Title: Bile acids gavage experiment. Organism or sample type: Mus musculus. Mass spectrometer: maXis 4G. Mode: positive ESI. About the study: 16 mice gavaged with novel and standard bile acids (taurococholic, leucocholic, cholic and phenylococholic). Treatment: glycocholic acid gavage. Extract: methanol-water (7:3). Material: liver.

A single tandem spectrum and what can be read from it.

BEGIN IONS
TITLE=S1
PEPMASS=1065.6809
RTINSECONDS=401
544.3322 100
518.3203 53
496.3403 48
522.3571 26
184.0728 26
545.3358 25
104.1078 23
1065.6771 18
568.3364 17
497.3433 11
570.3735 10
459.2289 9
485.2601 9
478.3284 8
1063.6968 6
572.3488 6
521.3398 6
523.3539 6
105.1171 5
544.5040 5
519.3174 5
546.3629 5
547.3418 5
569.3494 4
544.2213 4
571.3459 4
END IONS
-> Composition C52H104N2NaO14P2+; not identified further. This scan alone may not settle the call.
